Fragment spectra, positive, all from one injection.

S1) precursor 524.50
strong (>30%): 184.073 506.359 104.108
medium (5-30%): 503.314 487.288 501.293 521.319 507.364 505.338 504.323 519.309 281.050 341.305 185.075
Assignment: Likely siloxane background ion. A better scan would help confirm this. Estimated probability 0.93. RT 19.7 min.

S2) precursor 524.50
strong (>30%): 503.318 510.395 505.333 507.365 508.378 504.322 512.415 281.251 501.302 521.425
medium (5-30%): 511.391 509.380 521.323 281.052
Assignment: Likely siloxane background ion. A better scan would help confirm this. Estimated probability 0.93. RT 20.2 min.

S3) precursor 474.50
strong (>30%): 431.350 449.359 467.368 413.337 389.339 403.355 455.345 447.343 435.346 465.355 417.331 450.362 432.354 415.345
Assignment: Likely siloxane background ion. A better scan would help confirm this. Estimated probability 0.93. RT 20.9 min.

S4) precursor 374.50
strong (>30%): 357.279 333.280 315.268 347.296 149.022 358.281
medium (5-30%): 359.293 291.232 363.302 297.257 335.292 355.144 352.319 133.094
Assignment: Likely siloxane background ion. A better scan would help confirm this. Estimated probability 0.93. RT 21.0 min.

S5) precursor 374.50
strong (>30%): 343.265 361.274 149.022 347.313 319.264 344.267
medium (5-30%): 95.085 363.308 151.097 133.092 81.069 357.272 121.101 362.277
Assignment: Likely siloxane background ion. A better scan would help confirm this. Estimated probability 0.93. RT 22.5 min.

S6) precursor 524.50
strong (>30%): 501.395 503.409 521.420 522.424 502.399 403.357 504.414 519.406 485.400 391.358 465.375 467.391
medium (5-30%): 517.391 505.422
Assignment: Likely siloxane background ion. A better scan would help confirm this. Estimated probability 0.93. RT 22.6 min.

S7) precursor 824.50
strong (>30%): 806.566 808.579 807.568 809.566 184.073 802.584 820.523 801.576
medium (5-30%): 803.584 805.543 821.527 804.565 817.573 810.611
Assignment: Likely siloxane background ion. A better scan would help confirm this. Estimated probability 0.93. RT 22.6 min.

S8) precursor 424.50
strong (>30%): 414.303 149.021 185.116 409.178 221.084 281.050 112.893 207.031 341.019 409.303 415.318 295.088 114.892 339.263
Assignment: Likely siloxane background ion. A better scan would help confirm this. Estimated probability 0.93. RT 27.1 min.

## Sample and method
Source: Homo sapiens
Mass spectrometer: TripleTOF 5600+
Study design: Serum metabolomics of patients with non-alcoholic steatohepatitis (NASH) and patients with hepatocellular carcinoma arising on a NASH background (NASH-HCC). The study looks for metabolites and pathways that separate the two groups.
Method: SWATH positive mode
Material: serum
Clinical group: NASH with hepatocellular carcinoma
Title: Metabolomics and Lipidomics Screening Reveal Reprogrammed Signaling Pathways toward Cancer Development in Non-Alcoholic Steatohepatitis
